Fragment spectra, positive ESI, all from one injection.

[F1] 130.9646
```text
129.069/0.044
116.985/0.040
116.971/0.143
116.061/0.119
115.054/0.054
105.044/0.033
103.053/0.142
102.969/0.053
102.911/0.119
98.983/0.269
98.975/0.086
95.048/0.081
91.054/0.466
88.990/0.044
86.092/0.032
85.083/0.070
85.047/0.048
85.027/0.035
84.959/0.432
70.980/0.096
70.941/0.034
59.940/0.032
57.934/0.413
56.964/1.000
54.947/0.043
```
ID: Reads as calcium adduct ion (CaC2H3O4+). Confidence 0.85. Retention time: 650 s.

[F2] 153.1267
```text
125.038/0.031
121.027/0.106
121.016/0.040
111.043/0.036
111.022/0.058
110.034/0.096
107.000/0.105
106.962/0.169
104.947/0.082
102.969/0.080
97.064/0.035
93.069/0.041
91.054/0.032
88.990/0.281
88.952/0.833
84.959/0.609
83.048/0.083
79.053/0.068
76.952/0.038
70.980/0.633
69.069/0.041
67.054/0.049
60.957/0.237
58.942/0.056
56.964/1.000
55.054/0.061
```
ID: C10H17O+; most likely C10H16O as [M+H]+. No structure assigned. Some main peaks are unassigned, so the spectrum may be mixed. Retention time: 654 s.

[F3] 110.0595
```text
110.059/1.000 = C6H8NO+ precursor
96.044/0.111 = C5H6NO+ (loss of CH2)
95.036/0.047 = C5H5NO+•
93.045/0.024
92.055/0.019
92.049/0.079 = C6H6N+ (loss of H2O)
83.060/0.036
82.064/0.318 = C5H8N+ (loss of CO)
82.040/0.179
81.033/0.091 = C5H5O+ (loss of CH3N)
80.057/0.030
80.049/0.081 = C5H6N+ (loss of CH2O)
78.033/0.029 = C5H4N+ (loss of CH4O)
69.033/0.050 = C4H5O+ (loss of C2H3N)
68.057/0.041
68.049/0.020 = C4H6N+ (loss of C2H2O)
67.054/0.045 = C5H7+ (loss of HNCO)
67.041/0.217
65.038/0.154 = C5H5+ (loss of CH3NO)
65.035/0.020
64.030/0.046 = C5H4+•
63.022/0.050 = C5H3+ (loss of CH5NO)
59.940/0.044
59.930/0.092
56.049/0.042 = C3H6N+ (loss of C3H2O)
55.054/0.103 = C4H7+ (loss of C2HNO)
55.029/0.067
55.017/0.038 = C3H3O+ (loss of C3H5N)
54.046/0.051
54.042/0.019
54.033/0.040 = C3H4N+ (loss of C3H4O)
53.038/0.070 = C4H5+ (loss of C2H3NO)
```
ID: C6H8NO+; most likely C6H7NO as [M+H]+. No structure assigned. Confidence 0.72. Retention time: 663 s.

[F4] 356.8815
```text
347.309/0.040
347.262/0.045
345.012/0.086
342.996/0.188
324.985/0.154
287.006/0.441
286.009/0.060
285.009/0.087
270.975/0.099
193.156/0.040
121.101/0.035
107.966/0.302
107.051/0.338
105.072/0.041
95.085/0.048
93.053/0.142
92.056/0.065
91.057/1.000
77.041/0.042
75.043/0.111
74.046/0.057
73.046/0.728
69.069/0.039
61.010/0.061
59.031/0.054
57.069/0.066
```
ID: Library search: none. Formula: undetermined. Low-mass fragments fit 93.053 C3H9O3+, 75.043 C3H7O2+, 57.069 C4H9+. Retention time: 669 s.

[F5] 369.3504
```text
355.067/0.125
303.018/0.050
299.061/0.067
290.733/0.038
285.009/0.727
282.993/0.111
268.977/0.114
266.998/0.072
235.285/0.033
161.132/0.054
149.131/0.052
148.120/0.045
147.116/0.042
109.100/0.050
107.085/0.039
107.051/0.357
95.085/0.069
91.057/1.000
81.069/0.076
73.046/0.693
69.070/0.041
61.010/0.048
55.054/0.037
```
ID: Reads as siloxane background ion. Confidence 0.95. Retention time: 672 s.

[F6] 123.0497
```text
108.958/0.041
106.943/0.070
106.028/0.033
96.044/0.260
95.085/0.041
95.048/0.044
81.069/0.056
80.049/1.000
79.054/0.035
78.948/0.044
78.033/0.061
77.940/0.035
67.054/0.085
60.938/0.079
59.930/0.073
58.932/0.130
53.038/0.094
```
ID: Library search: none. Formula: undetermined. Retention time: 675 s.

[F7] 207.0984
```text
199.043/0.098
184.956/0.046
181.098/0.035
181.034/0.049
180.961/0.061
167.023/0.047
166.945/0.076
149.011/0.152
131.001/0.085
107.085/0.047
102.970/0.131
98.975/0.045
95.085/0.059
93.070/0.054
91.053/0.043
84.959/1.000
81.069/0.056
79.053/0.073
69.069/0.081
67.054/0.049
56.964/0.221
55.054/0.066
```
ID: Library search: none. Formula: undetermined. Low-mass fragments fit 95.085 C7H11+, 93.070 C7H9+, 81.069 C6H9+, 79.053 C6H7+, 69.069 C5H9+, 55.054 C4H7+. Retention time: 676 s.

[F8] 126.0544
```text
126.054/0.636 = C6H8NO2+ precursor
111.030/0.057
108.043/0.332 = C6H6NO+ (loss of H2O)
102.969/0.036
98.059/0.089 = C5H8NO+ (loss of CO)
90.033/0.041 = C6H4N+ (loss of 2 H2O)
84.959/0.510
84.044/0.159 = C4H6NO+ (loss of C2H2O)
83.072/0.037
81.033/0.085 = C5H5O+ (loss of CH3NO)
80.049/1.000 = C5H6N+ (loss of CH2O2)
70.065/0.157 = C4H8N+ (loss of C2O2)
61.927/0.170
56.964/0.301
56.049/0.133 = C3H6N+ (loss of C3H2O2)
55.054/0.089 = C4H7+ (loss of C2HNO2)
55.017/0.051 = C3H3O+ (loss of C3H5NO)
53.038/0.203 = C4H5+ (loss of C2H3NO2)
```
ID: C6H8NO2+; most likely C6H7NO2 as [M+H]+. No structure assigned. Confidence 0.75. Retention time: 677 s.
Chance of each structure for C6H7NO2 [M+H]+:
  4-Aminocatechol, Nc1ccc(O)c(O)c1 (0.11)
  4-iminocyclohexa-1,5-diene-1,3-diol, N=C1C=CC(O)=CC1O (0.04)
  3-aminobenzene-1,2-diol, Nc1cccc(O)c1O (0.03)
  not listed (0.82)

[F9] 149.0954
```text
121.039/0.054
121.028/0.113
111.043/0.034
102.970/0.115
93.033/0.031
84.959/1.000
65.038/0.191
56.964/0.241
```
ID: Tentative composition C10H13O+. Some main peaks are unassigned, so the spectrum may be mixed. Retention time: 678 s.

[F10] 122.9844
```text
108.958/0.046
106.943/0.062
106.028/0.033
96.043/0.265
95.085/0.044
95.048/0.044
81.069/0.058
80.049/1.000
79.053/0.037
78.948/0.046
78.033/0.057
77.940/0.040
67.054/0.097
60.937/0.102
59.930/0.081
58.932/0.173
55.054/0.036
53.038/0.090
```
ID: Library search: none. Formula: undetermined. Retention time: 701 s.

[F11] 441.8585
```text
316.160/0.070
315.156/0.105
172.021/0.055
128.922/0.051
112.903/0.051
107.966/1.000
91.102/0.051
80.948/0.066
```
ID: Reads as inorganic or metal-containing ion. Confidence 0.65. Retention time: 706 s.

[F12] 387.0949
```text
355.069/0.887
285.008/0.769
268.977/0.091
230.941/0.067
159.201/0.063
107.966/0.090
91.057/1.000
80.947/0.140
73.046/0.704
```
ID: Reads as siloxane background ion. Confidence 0.95. Retention time: 715 s.

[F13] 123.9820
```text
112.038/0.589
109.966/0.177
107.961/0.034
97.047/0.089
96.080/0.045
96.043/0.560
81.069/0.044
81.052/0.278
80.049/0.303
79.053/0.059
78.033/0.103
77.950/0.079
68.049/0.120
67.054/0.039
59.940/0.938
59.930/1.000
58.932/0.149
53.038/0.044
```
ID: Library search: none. Formula: undetermined. Retention time: 722 s.

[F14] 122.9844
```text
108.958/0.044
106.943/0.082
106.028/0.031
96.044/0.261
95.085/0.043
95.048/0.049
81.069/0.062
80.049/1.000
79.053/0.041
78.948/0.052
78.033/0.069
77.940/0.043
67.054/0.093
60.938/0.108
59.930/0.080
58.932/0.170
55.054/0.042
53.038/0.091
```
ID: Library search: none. Formula: undetermined. Retention time: 724 s.

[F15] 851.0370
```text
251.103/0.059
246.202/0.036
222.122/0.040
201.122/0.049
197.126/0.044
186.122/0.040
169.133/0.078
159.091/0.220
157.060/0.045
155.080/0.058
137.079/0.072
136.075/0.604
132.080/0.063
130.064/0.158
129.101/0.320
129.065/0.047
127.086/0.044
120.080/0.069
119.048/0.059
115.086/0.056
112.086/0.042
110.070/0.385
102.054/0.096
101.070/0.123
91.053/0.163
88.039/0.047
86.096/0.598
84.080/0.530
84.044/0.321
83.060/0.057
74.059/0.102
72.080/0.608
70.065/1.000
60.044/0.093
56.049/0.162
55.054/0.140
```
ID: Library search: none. Formula: undetermined. Low-mass fragments fit 169.133 C9H17N2O+, 159.091 C10H11N2+, 155.080 C7H11N2O2+, 136.075 C8H10NO+, 132.080 C9H10N+, 130.064 C9H8N+, 129.101 C6H13N2O+, 120.080 C8H10N+, 115.086 C5H11N2O+, 110.070 C5H8N3+, 102.054 C4H8NO2+, 101.070 C4H9N2O+, 91.053 C7H7+, 86.096 C5H12N+, 84.080 C5H10N+, 84.044 C4H6NO+, 83.060 C4H7N2+, 74.059 C3H8NO+, 72.080 C4H10N+, 70.065 C4H8N+, 60.044 C2H6NO+, 56.049 C3H6N+, 55.054 C4H7+. Possible markers: 159.091 (tryptophan immonium), 136.075 (tyrosine immonium), 130.064 (indole methylene). Retention time: 725 s.

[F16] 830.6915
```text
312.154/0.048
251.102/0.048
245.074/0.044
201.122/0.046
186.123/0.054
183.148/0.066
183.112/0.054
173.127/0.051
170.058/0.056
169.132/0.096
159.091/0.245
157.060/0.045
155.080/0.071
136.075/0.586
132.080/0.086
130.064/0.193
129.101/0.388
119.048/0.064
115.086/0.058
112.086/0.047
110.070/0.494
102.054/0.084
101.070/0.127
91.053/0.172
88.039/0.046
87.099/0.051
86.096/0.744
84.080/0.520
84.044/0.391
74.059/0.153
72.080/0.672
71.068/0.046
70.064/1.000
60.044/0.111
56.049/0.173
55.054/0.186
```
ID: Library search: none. Formula: undetermined. Low-mass fragments fit 169.132 C9H17N2O+, 159.091 C10H11N2+, 155.080 C7H11N2O2+, 136.075 C8H10NO+, 132.080 C9H10N+, 130.064 C9H8N+, 129.101 C6H13N2O+, 115.086 C5H11N2O+, 110.070 C5H8N3+, 102.054 C4H8NO2+, 101.070 C4H9N2O+, 91.053 C7H7+, 86.096 C5H12N+, 84.080 C5H10N+, 84.044 C4H6NO+, 74.059 C3H8NO+, 72.080 C4H10N+, 70.064 C4H8N+, 60.044 C2H6NO+, 56.049 C3H6N+, 55.054 C4H7+. Possible markers: 159.091 (tryptophan immonium), 136.075 (tyrosine immonium), 130.064 (indole methylene). Retention time: 725 s.

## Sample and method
Instrument: Orbitrap Fusion Lumos
Sample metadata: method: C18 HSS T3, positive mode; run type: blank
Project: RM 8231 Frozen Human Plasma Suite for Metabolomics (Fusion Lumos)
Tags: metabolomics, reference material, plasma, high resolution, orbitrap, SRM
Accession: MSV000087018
